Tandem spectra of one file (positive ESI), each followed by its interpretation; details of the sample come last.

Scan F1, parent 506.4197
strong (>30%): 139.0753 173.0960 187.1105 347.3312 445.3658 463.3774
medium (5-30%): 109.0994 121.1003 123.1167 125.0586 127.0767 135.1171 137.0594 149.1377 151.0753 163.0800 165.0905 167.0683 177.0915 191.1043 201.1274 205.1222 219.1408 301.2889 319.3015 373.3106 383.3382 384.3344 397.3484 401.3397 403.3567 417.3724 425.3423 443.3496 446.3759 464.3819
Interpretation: Tentative composition C31H56NO4+. tR 8.6 min.
Fragment ions: m/z 463.3774 C29H51O4+ (loss of C2H5N) | m/z 446.3759 C29H50O3+• | m/z 445.3658 C29H49O3+ (loss of C2H7NO) | m/z 425.3423 C29H45O2+ (loss of C2H11NO2) | m/z 417.3724 C28H49O2+ (loss of C3H7NO2) | m/z 403.3567 C27H47O2+ | m/z 397.3484 C28H45O+ | m/z 373.3106 C25H41O2+ | m/z 347.3312 C24H43O+ | m/z 319.3015 C22H39O+ | m/z 301.2889 C22H37+ | m/z 205.1222 C13H17O2+ | m/z 201.1274 C14H17O+ | m/z 177.0915 C11H13O2+ | m/z 173.0960 C12H13O+ | m/z 165.0905 C10H13O2+ | m/z 151.0753 C9H11O2+ | m/z 139.0753 C8H11O2+ | m/z 137.0594 C8H9O2+ | m/z 135.1171 C10H15+ | m/z 123.1167 C9H15+

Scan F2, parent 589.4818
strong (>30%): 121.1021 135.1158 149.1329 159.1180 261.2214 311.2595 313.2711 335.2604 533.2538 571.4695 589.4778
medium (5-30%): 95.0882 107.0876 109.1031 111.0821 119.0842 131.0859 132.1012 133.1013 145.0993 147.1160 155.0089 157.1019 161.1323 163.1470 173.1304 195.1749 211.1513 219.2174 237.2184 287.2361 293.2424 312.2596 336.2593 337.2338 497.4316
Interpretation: Small ions: 161.1323 C12H17+, 157.1019 C12H13+, 149.1329 C11H17+, 133.1013 C10H13+, 131.0859 C10H11+, 121.1021 C9H13+. tR 8.5 min.

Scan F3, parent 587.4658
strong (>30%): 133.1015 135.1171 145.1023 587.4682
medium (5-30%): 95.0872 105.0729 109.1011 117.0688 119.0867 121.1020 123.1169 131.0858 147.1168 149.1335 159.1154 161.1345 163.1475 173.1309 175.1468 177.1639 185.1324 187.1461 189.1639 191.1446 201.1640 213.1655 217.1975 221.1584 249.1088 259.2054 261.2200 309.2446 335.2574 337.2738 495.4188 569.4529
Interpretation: Tentative composition C37H63O5+. tR 8.2 min.
Fragment ions: m/z 587.4682 C37H63O5+ (precursor) | m/z 495.4188 C34H55O2+ (loss of C3H8O3) | m/z 337.2738 C21H37O3+ | m/z 335.2574 C21H35O3+ | m/z 259.2054 C18H27O+ | m/z 201.1640 C15H21+ | m/z 189.1639 C14H21+ | m/z 185.1324 C14H17+ | m/z 177.1639 C13H21+ | m/z 163.1475 C12H19+ | m/z 149.1335 C11H17+ | m/z 147.1168 C11H15+ | m/z 145.1023 C11H13+ | m/z 135.1171 C10H15+ | m/z 133.1015 C10H13+ | m/z 131.0858 C10H11+ | m/z 123.1169 C9H15+ | m/z 121.1020 C9H13+ | m/z 109.1011 C8H13+

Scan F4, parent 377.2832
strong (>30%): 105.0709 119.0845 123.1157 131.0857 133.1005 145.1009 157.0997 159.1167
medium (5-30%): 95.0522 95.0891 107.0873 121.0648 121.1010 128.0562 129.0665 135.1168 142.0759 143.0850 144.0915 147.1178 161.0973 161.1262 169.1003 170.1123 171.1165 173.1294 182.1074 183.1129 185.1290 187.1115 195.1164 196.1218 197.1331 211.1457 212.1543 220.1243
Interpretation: Small ions: 171.1165 C13H15+, 159.1167 C12H15+, 147.1178 C11H15+, 145.1009 C11H13+, 143.0850 C11H11+, 135.1168 C10H15+, 133.1005 C10H13+, 131.0857 C10H11+, 121.1010 C9H13+. tR 8.5 min.

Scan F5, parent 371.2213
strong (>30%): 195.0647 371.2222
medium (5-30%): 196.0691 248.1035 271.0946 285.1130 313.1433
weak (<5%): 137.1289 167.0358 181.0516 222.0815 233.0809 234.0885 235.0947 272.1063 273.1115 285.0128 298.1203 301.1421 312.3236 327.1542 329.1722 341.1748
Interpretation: Tentative composition C23H31O4+. tR 8.4 min.
Fragment ions: m/z 371.2222 C23H31O4+ (precursor) | m/z 341.1748 C21H25O4+ (loss of C2H6) | m/z 313.1433 C19H21O4+ (loss of C4H10) | m/z 285.1130 C17H17O4+ (loss of C6H14) | m/z 273.1115 C16H17O4+ (loss of C7H14) | m/z 248.1035 C14H16O4+• | m/z 233.0809 C13H13O4+ | m/z 195.0647 C10H11O4+

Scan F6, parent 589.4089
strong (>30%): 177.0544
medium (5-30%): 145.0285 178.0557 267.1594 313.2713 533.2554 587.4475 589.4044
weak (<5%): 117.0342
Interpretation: Tentative composition C35H57O7+. tR 8.0 min.
Fragment ions: m/z 589.4044 C35H57O7+ (precursor) | m/z 267.1594 C15H23O4+ | m/z 177.0544 C10H9O3+ | m/z 145.0285 C9H5O2+ | m/z 117.0342 C8H5O+

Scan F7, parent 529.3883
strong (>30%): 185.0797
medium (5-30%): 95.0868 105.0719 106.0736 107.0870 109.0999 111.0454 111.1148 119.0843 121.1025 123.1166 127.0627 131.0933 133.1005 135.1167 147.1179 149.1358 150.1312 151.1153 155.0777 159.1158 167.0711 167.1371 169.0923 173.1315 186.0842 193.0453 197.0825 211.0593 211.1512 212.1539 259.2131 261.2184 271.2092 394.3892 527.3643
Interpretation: Tentative composition C33H53O5+. tR 8.1 min.

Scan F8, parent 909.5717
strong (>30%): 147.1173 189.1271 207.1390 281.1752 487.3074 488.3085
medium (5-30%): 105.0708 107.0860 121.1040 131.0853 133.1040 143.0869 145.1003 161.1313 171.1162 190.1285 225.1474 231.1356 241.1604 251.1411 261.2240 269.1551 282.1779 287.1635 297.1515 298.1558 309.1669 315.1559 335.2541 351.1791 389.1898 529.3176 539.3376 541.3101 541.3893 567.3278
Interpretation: Small ions: 171.1162 C13H15+, 147.1173 C11H15+, 131.0853 C10H11+, 107.0860 C8H11+, 105.0708 C8H9+. tR 8.2 min.

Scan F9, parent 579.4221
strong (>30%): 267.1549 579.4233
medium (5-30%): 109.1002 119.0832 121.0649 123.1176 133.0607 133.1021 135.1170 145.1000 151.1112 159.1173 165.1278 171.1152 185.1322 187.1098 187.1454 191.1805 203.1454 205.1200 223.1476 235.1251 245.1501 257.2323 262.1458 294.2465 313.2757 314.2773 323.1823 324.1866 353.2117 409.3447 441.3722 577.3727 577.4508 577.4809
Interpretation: Small ions: 165.1278 C11H17O+, 159.1173 C12H15+, 135.1170 C10H15+, 133.1021 C10H13+, 123.1176 C9H15+, 121.0649 C8H9O+. tR 8.6 min.

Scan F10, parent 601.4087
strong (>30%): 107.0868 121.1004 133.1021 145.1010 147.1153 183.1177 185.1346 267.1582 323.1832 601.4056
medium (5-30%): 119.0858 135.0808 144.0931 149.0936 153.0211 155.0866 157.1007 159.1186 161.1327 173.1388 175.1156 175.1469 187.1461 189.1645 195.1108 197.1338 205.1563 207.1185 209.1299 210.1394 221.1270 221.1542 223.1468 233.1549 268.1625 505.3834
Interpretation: Small ions: 161.1327 C12H17+, 157.1007 C12H13+, 145.1010 C11H13+, 135.0808 C9H11O+, 133.1021 C10H13+, 119.0858 C9H11+. tR 8.0 min.

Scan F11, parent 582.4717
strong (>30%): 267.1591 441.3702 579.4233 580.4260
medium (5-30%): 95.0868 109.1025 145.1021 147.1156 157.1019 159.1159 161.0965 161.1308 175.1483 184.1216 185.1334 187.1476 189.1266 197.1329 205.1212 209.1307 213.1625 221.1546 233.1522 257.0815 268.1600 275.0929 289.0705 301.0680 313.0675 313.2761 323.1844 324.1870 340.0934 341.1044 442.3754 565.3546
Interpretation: Small ions: 157.1019 C12H13+, 145.1021 C11H13+. tR 8.5 min.

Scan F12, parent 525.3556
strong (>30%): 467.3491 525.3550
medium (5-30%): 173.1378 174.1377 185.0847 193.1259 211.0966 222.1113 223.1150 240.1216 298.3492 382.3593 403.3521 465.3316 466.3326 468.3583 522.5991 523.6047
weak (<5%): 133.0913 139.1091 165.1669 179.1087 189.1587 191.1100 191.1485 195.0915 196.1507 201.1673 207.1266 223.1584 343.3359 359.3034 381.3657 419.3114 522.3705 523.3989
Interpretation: Tentative composition C31H50NaO5+. A better scan would help confirm this. tR 8.2 min.

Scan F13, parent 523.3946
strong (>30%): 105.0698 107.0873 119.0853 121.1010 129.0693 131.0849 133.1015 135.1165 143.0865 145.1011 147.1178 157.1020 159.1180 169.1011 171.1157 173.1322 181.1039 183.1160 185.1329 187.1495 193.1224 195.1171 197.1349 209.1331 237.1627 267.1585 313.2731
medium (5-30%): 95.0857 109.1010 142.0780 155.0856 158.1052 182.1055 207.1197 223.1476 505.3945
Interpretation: Small ions: 173.1322 C13H17+, 169.1011 C13H13+, 157.1020 C12H13+, 155.0856 C12H11+, 147.1178 C11H15+, 145.1011 C11H13+, 143.0865 C11H11+, 135.1165 C10H15+, 133.1015 C10H13+, 131.0849 C10H11+, 129.0693 C10H9+, 121.1010 C9H13+, 119.0853 C9H11+, 109.1010 C8H13+, 105.0698 C8H9+, 95.0857 C7H11+. tR 8.1 min.

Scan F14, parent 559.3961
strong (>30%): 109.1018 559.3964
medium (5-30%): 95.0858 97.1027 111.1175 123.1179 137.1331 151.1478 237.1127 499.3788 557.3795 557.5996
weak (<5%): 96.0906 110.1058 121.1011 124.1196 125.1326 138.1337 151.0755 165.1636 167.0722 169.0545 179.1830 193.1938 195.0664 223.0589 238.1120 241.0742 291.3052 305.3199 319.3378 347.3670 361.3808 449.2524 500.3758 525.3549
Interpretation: Tentative composition C32H56NaO6+. tR 8.5 min.
Fragment ions: m/z 559.3964 C32H56NaO6+ (precursor) | m/z 319.3378 C23H43+ | m/z 305.3199 C22H41+ | m/z 291.3052 C21H39+ | m/z 237.1127 C13H17O4+ | m/z 223.0589 C9H12NaO5+ | m/z 195.0664 C10H11O4+ | m/z 165.1636 C12H21+ | m/z 151.1478 C11H19+ | m/z 151.0755 C9H11O2+ | m/z 137.1331 C10H17+ | m/z 125.1326 C9H17+ | m/z 123.1179 C9H15+ | m/z 121.1011 C9H13+ | m/z 111.1175 C8H15+ | m/z 109.1018 C8H13+ | m/z 95.0858 C7H11+

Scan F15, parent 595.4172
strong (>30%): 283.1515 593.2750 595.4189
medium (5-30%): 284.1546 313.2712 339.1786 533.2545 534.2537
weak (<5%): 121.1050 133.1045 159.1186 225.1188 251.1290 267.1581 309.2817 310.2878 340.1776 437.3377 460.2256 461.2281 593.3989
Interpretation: Likely formula C32H60O8 ([M+Na]+, ion C32H60NaO8+). tR 8.1 min.

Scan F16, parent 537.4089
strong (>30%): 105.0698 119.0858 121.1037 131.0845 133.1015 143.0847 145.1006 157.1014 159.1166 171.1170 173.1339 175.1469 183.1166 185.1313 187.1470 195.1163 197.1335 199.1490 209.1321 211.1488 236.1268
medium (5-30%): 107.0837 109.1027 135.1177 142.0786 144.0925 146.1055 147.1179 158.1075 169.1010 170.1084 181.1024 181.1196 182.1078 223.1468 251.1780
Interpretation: Tentative composition C39H53O+. Class: Prenol lipids. tR 8.2 min.
Fragment ions: m/z 211.1488 C16H19+ | m/z 209.1321 C16H17+ | m/z 199.1490 C15H19+ | m/z 197.1335 C15H17+ | m/z 195.1163 C15H15+ | m/z 183.1166 C14H15+ | m/z 181.1024 C14H13+ | m/z 171.1170 C13H15+ | m/z 170.1084 C13H14+• | m/z 169.1010 C13H13+ | m/z 159.1166 C12H15+ | m/z 157.1014 C12H13+ | m/z 147.1179 C11H15+ | m/z 145.1006 C11H13+ | m/z 143.0847 C11H11+ | m/z 142.0786 C11H10+• | m/z 135.1177 C10H15+ | m/z 133.1015 C10H13+ | m/z 119.0858 C9H11+ | m/z 105.0698 C8H9+

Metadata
Source: Acer (maple)
Mass spectrometer: maXis
This injection: extract: dichloromethane-methanol (2:1); method: C18 reversed phase LC, maXis Q-TOF, ESI positive; material: maple leaves
Title: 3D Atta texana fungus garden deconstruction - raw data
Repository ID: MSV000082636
